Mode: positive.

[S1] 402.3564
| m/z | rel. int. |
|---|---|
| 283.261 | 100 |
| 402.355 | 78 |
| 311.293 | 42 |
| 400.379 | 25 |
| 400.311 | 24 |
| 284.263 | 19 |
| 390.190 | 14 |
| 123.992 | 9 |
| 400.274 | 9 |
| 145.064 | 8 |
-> Losses from the precursor: C3H9NO2 to 311.293. Candidate ion formulas, none certain: C23H48NO4+ 0.25. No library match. Observed at 606 s.

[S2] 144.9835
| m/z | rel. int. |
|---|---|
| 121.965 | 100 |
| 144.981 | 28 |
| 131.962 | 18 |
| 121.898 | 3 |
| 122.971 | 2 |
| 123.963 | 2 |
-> Tentative composition C5H2N2NaS+. A better scan would help confirm this. Some main peaks are unassigned, so the spectrum may be mixed. Observed at 611 s.

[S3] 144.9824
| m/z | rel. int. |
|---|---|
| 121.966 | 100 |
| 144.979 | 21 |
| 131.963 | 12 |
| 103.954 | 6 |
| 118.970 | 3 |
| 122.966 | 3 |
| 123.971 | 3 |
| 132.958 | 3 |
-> Reads as inorganic or metal-containing ion. (p = 0.80). Observed at 613 s.

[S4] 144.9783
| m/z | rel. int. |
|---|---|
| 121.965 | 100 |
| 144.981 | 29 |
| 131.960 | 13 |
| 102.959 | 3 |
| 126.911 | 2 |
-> Reads as inorganic or metal-containing ion. A better scan would help confirm this. (p = 0.57). Observed at 615 s.

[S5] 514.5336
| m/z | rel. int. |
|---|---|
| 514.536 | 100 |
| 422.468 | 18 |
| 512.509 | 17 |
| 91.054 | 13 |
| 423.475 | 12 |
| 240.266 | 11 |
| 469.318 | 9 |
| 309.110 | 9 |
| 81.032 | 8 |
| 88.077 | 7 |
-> Tentative composition C36H68N+. Observed at 616 s.

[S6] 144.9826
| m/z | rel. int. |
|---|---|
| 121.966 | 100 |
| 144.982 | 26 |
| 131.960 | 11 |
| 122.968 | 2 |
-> Reads as inorganic or metal-containing ion. (p = 0.80). Observed at 618 s.

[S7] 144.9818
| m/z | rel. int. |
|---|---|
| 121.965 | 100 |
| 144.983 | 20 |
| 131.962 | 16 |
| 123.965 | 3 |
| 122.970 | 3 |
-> Reads as inorganic or metal-containing ion. (p = 0.80). Observed at 620 s.

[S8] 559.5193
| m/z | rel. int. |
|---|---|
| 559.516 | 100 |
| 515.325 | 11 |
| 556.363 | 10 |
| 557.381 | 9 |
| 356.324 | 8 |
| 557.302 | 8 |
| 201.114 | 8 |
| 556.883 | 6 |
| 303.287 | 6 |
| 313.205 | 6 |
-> Tentative composition C34H68N2NaO2+. Another ion of the same compound would help confirm this. Observed at 621 s.

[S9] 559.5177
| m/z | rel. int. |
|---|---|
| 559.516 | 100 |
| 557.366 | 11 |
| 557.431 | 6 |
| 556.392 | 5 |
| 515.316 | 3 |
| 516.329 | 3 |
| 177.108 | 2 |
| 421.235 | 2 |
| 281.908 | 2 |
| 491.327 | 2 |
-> Tentative composition C34H68N2NaO2+. Another ion of the same compound would help confirm this. Observed at 622 s.

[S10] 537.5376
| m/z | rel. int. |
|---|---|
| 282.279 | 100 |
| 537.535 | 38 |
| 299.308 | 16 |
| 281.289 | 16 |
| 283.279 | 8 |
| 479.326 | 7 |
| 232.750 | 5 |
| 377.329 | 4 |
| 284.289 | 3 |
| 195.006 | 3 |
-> [M+H]+ of C34H68N2O2; a weak lead is N-[2-(hexadecanoylamino)ethyl]hexadecanamide, CCCCCCCCCCCCCCCC(=O)NCCNC(=O)CCCCCCCCCCCCCCC or something close to it. (p = 0.69). Observed at 622 s.
Possible structures for C34H68N2O2 [M+H]+ (probability): N-[2-(hexadecanoylamino)ethyl]hexadecanamide, CCCCCCCCCCCCCCCC(=O)NCCNC(=O)CCCCCCCCCCCCCCC 0.69; none of these 0.31

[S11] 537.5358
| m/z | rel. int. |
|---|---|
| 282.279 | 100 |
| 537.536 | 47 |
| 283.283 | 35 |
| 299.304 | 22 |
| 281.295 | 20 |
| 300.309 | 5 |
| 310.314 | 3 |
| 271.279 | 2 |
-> C34H69N2O2+; most likely C34H68N2O2 as [M+H]+. No structure assigned. A better scan would help confirm this. (p = 0.93). Observed at 623 s.
Possible structures for C34H68N2O2 [M+H]+ (probability): N-[2-(hexadecanoylamino)ethyl]hexadecanamide, CCCCCCCCCCCCCCCC(=O)NCCNC(=O)CCCCCCCCCCCCCCC 0.45; none of these 0.55

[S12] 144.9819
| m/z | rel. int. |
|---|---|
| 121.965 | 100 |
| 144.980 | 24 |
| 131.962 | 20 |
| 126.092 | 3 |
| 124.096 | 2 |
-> Reads as inorganic or metal-containing ion. (p = 0.80). Observed at 623 s.

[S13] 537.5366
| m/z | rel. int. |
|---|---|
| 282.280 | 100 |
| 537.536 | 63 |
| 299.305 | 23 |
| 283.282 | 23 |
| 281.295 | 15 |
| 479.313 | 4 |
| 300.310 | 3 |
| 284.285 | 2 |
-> Assigned ions: 299.305 C18H39N2O+, 282.280 C18H36NO+, 281.295 C18H37N2+. [M+H]+ of C34H68N2O2; a weak lead is N-[2-(hexadecanoylamino)ethyl]hexadecanamide, CCCCCCCCCCCCCCCC(=O)NCCNC(=O)CCCCCCCCCCCCCCC or something close to it. Likely class: Fatty Acyls. (p = 0.68). Observed at 624 s.
Possible structures for C34H68N2O2 [M+H]+ (probability): N-[2-(hexadecanoylamino)ethyl]hexadecanamide, CCCCCCCCCCCCCCCC(=O)NCCNC(=O)CCCCCCCCCCCCCCC 0.68; none of these 0.32

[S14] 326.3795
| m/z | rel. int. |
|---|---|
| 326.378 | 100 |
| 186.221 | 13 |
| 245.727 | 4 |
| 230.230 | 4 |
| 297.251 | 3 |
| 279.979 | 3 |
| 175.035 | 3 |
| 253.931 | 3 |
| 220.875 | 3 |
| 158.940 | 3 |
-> [M]+ of C22H48N; a weak lead is Didecyl-dimethylammonium, CCCCCCCCCC[N+](C)(C)CCCCCCCCCC or something close to it. Observed at 625 s.

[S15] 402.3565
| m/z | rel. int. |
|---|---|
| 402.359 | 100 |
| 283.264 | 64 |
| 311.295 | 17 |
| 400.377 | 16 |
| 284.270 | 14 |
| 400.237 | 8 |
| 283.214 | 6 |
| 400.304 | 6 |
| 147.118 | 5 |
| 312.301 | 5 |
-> Candidate ion formulas, none certain: C23H48NO4+ 0.35. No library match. Observed at 628 s.

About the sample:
Source: Homo sapiens
Acquired on: maXis
Study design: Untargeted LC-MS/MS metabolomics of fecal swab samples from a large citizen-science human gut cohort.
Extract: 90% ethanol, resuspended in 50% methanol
Material: feces
Clinical group: unhealthy (not otherwise specified)
Title: AmericanGut3K dataset
